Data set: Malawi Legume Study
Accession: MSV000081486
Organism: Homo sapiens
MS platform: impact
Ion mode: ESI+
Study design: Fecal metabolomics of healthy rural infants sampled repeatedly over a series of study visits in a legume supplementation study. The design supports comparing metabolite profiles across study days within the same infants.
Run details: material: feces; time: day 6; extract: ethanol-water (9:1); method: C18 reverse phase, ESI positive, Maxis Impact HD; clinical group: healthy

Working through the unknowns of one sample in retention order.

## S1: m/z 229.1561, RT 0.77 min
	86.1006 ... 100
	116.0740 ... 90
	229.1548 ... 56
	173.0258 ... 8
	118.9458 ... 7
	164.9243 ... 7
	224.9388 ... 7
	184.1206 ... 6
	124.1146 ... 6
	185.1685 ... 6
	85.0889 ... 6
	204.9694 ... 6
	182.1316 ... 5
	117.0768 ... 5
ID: Tentative composition C11H21N2O3+. Some main peaks are unassigned, so the spectrum may be mixed.

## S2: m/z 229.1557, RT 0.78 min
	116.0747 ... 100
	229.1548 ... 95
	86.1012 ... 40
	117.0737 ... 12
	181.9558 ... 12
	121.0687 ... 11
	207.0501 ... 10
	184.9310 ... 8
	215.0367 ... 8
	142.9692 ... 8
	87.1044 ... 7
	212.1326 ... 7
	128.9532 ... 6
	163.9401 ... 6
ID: Likely formula C11H20N2O3 ([M+H]+, ion C11H21N2O3+). Some main peaks are unassigned, so the spectrum may be mixed.

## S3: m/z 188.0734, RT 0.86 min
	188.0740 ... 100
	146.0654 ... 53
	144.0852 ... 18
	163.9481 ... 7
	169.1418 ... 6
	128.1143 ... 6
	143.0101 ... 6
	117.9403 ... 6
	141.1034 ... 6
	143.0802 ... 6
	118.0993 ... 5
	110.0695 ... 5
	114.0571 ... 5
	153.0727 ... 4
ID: Tentative composition C8H14NO2S+. This scan alone may not settle the call.

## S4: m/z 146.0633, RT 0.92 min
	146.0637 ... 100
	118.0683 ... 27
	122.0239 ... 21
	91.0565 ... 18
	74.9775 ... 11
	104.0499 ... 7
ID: Likely formula C6H11NOS ([M+H]+, ion C6H12NOS+). (p = 0.83).
Annotated peaks: 146.0637: C6H12NOS+ precursor; 118.0683: C5H12NS+ loss of CO; 91.0565: C4H11S+ loss of C2HNO
Possible structures (probability): 3-ethylsulfanylazetidine-1-carbaldehyde, CCSC1CN(C=O)C1 as [M+H]+ (14%); Ethionine, CCSCCC(N)C(=O)O as [M+H-H2O]+ (6%); not listed (80%)

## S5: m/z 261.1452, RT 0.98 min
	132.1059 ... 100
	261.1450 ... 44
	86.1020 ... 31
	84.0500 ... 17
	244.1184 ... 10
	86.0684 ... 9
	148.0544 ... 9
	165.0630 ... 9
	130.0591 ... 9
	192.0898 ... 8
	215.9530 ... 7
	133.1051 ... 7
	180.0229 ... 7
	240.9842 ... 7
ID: Tentative composition C11H21N2O5+. Some main peaks are unassigned, so the spectrum may be mixed.

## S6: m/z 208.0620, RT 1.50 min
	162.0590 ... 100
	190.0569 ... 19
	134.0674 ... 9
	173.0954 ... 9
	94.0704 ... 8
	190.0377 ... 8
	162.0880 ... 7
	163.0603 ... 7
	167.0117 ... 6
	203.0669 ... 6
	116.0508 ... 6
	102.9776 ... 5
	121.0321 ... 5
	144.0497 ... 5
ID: Composition C10H10NO4+; not identified further. This scan alone may not settle the call.

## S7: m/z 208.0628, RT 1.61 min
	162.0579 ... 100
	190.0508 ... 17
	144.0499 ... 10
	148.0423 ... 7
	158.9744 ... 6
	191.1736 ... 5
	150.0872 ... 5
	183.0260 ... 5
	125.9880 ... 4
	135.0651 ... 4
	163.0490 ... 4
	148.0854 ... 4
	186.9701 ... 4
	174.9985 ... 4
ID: Likely formula C7H13NO4S ([M+H]+, ion C7H14NO4S+). Likely class: Carboxylic acids and derivatives. This scan alone may not settle the call. (p = 0.76).
Annotated peaks: 162.0579: C6H12NO2S+ loss of CH2O2; 148.0423: C5H10NO2S+ loss of C2H4O2; 135.0651: C5H11O4+ loss of C2H3NS

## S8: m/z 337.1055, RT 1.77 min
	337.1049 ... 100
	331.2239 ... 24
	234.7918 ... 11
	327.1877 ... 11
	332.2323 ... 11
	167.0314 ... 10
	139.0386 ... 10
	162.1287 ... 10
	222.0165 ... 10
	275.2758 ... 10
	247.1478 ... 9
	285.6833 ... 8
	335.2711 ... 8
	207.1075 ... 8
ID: Composition C18H18NaO5+; not identified further. Another ion of the same compound would help confirm this.

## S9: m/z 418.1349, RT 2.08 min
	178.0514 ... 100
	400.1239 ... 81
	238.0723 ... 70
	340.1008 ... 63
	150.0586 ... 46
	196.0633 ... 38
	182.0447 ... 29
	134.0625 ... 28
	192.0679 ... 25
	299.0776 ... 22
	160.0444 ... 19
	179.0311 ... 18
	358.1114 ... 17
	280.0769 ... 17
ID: Likely formula C17H23NO11 ([M+H]+, ion C17H24NO11+). (p = 0.72).
Annotated peaks: 400.1239: C17H22NO10+ loss of H2O; 358.1114: C15H20NO9+ loss of C2H4O2; 299.0776: C13H15O8+ loss of C4H9NO3; 238.0723: C11H12NO5+ loss of C6H12O6; 182.0447: C8H8NO4+; 178.0514: C9H8NO3+
Possible structures for C17H23NO11 [M+H]+ (probability): CC(=O)NC1C(C(=O)CC(=O)O)OC(COC(C)=O)C(OC(C)=O)C1OC(C)=O (24%); CC(=O)OCC1OC(OC(C)=O)C(N=C(C)C(=O)O)C(OC(C)=O)C1OC(C)=O (4%); CC(=O)OCC1OC(C=NOC(C)=O)C(OC(C)=O)C(OC(C)=O)C1OC(C)=O (4%); not listed (68%)

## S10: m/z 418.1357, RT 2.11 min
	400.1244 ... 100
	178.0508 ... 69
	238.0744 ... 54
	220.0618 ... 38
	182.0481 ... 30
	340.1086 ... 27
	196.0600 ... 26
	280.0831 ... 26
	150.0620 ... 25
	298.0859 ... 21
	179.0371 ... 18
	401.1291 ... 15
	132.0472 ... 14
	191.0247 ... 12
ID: Tentative composition C17H24NO11+. This scan alone may not settle the call. (p = 0.71).
Annotated peaks: 400.1244: C17H22NO10+ loss of H2O; 280.0831: C13H14NO6+ loss of C4H10O5; 220.0618: C11H10NO4+ loss of C6H14O7; 196.0600: C9H10NO4+; 178.0508: C9H8NO3+
Possible structures for C17H23NO11 [M+H]+ (probability): CC(=O)NC1C(C(=O)CC(=O)O)OC(COC(C)=O)C(OC(C)=O)C1OC(C)=O (15%); CC(=O)OCC1OC(OC(C)=O)C(N=C(C)C(=O)O)C(OC(C)=O)C1OC(C)=O (3%); CC(=O)OCC1OC(C=NOC(C)=O)C(OC(C)=O)C(OC(C)=O)C1OC(C)=O (3%); not listed (79%)

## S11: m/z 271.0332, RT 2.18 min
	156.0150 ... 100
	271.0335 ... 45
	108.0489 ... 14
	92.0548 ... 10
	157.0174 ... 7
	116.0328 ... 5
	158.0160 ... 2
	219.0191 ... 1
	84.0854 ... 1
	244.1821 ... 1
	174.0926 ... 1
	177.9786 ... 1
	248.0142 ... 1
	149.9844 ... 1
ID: Best structure, with high confidence: sulfamethizole, Cc1nnc(NS(=O)(=O)c2ccc(N)cc2)s1 (C9H10N4O2S2, [M+H]+).

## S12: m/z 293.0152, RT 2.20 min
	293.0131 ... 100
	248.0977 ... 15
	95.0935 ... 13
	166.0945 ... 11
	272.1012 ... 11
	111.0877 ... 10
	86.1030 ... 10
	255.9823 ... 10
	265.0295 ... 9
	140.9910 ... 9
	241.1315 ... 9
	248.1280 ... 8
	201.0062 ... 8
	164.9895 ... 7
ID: Tentative composition C9H10N4NaO2S2+. This scan alone may not settle the call.

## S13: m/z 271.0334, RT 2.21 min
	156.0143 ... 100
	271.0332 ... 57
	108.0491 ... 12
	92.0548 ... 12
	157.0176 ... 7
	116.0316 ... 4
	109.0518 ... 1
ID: Best structure, with high confidence: sulfamethizole, Cc1nnc(NS(=O)(=O)c2ccc(N)cc2)s1 (C9H10N4O2S2, [M+H]+).

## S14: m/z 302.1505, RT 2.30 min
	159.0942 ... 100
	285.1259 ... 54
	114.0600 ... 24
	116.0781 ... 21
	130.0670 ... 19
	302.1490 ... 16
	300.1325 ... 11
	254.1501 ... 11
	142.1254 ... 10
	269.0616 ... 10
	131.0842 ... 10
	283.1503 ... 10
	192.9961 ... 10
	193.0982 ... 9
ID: Composition C16H20N3O3+; not identified further. Some main peaks are unassigned, so the spectrum may be mixed.

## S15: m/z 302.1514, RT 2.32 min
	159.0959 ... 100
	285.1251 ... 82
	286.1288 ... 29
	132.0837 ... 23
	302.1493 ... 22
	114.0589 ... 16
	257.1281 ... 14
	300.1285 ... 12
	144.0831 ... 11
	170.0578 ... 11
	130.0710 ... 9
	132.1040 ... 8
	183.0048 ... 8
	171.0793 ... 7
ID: Tentative composition C16H20N3O3+. Some main peaks are unassigned, so the spectrum may be mixed.

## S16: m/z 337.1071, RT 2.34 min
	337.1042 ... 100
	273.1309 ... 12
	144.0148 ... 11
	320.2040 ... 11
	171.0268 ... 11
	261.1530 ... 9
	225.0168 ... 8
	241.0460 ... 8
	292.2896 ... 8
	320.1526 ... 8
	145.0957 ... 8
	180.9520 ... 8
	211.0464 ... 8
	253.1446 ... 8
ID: Composition C18H18NaO5+; not identified further. Another ion of the same compound would help confirm this.

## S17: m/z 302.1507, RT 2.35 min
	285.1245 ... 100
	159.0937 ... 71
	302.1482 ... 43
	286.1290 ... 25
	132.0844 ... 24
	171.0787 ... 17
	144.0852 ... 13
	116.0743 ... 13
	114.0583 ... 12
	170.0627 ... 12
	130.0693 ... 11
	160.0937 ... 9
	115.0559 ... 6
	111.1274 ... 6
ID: Composition C16H20N3O3+; not identified further. This scan alone may not settle the call.

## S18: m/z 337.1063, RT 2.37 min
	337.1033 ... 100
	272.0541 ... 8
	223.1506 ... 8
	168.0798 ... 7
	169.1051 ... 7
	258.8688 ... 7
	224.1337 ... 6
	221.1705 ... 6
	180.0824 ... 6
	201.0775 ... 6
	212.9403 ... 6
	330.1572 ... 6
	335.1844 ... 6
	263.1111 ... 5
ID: Tentative composition C18H18NaO5+. Another ion of the same compound would help confirm this.

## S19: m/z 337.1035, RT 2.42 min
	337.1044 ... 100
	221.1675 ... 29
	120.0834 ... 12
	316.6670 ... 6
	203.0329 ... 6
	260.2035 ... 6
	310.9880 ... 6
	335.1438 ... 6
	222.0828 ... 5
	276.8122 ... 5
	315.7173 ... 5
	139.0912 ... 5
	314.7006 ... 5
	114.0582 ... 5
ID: Tentative composition C18H18NaO5+. Another ion of the same compound would help confirm this.

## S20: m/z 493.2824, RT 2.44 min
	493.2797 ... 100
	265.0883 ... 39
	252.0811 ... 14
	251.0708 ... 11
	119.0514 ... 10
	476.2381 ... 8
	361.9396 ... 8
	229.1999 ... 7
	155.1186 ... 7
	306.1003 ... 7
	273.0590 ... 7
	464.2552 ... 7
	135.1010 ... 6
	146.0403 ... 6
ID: Tentatively O=C1C2c3cc(ccc3OC2c2ccc(O)cc2)C2CC(O)=NCCCN1CCCCNCCCN2 or a related isomer (C28H36N4O4, [M+H]+). This scan alone may not settle the call. (p = 0.51).
Annotated peaks: 493.2797: C28H37N4O4+ precursor; 464.2552: C27H34N3O4+ loss of CH3N; 252.0811: C19H10N+; 251.0708: C16H11O3+; 155.1186: C8H15N2O+; 135.1010: C6H15O3+
Possible structures for C28H36N4O4 [M+H]+ (probability): O=C1C2c3cc(ccc3OC2c2ccc(O)cc2)C2CC(O)=NCCCN1CCCCNCCCN2 (34%); O=C1CC2NCCCNCCCCN(CCCN1)C(=O)C1c3c(cccc32)OC1c1ccc(O)cc1 (10%); O=C1CC2NCCCNCCCCN(CCCN1)C(=O)C=Cc1ccc(O)c(c1)Oc1ccc2cc1 (5%); not listed (51%)

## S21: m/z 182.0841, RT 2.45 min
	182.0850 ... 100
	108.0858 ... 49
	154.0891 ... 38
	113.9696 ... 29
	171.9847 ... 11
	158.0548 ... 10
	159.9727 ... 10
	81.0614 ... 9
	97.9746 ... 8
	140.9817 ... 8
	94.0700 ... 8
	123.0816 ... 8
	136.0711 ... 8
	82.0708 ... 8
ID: Mass differences fit CO to 154.0891. Low-mass fragments fit 123.0816 C8H11O+.

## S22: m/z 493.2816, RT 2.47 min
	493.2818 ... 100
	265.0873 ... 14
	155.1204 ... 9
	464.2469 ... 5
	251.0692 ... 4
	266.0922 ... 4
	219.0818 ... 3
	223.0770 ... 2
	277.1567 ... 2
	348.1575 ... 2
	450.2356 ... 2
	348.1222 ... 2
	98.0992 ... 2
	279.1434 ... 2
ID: Tentatively O=C1C2c3cc(ccc3OC2c2ccc(O)cc2)C2CC(O)=NCCCN1CCCCNCCCN2 or a related isomer (C28H36N4O4, [M+H]+). This scan alone may not settle the call. (p = 0.51).
Annotated peaks: 493.2818: C28H37N4O4+ precursor; 450.2356: C26H32N3O4+ loss of C2H5N; 348.1575: C22H22NO3+ loss of C6H15N3O; 348.1222: C21H18NO4+ loss of C7H19N3; 279.1434: C13H19N4O3+; 265.0873: C17H13O3+; 223.0770: C15H11O2+; 219.0818: C16H11O+
Possible structures for C28H36N4O4 [M+H]+ (probability): O=C1C2c3cc(ccc3OC2c2ccc(O)cc2)C2CC(O)=NCCCN1CCCCNCCCN2 (38%); O=C1CC2NCCCNCCCCN(CCCN1)C(=O)C1c3c(cccc32)OC1c1ccc(O)cc1 (11%); O=C1CC2NCCCNCCCCN(CCCN1)C(=O)C=Cc1ccc(O)c(c1)Oc1ccc2cc1 (5%); not listed (46%)

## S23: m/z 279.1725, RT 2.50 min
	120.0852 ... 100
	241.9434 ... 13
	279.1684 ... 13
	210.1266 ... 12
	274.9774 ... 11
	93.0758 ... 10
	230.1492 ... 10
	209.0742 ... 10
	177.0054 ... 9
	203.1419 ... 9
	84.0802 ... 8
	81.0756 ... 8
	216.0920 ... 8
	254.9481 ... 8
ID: Composition C15H23N2O3+; not identified further. This scan alone may not settle the call. Some main peaks are unassigned, so the spectrum may be mixed.

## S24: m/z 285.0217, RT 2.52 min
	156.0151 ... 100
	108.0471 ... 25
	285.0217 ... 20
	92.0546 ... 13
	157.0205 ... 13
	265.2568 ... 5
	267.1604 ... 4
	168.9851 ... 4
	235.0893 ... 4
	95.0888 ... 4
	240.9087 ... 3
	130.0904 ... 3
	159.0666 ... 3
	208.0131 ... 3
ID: Composition C10H10ClN4O2S+; not identified further. This scan alone may not settle the call. Some main peaks are unassigned, so the spectrum may be mixed.

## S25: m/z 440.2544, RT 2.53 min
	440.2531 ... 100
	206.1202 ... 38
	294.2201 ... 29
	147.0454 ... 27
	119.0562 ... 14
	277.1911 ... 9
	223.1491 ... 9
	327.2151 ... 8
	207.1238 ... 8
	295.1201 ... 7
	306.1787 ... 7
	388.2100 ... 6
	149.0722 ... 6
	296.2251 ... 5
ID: Likely formula C25H33N3O4 ([M+H]+, ion C25H34N3O4+).

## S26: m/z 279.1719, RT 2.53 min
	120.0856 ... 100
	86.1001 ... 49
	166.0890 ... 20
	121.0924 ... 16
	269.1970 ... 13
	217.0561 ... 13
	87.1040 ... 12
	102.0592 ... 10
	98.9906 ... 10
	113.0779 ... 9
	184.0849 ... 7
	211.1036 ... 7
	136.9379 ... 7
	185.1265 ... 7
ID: Likely formula C15H22N2O3 ([M+H]+, ion C15H23N2O3+). Some main peaks are unassigned, so the spectrum may be mixed.

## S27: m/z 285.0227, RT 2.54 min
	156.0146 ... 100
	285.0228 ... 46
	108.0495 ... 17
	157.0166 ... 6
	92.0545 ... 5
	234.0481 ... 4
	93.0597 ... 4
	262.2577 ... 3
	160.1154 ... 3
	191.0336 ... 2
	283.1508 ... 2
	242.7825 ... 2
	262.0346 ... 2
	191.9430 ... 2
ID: Composition C10H10ClN4O2S+; not identified further. This scan alone may not settle the call. Some main peaks are unassigned, so the spectrum may be mixed.

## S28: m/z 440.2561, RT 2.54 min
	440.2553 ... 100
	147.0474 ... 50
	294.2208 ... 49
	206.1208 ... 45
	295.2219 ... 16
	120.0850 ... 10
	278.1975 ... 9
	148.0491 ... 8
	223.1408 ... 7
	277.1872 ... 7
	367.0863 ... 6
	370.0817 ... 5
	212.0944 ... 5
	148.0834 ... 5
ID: Likely formula C25H33N3O4 ([M+H]+, ion C25H34N3O4+).

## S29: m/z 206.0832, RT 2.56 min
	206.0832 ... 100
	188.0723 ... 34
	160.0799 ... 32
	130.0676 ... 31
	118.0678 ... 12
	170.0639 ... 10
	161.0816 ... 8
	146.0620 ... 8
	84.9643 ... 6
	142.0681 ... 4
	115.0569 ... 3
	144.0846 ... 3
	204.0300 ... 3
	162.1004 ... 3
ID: Mass differences fit H2O to 188.0723, C2H4O2 to 146.0620, CH2O2 + H2O to 142.0681.
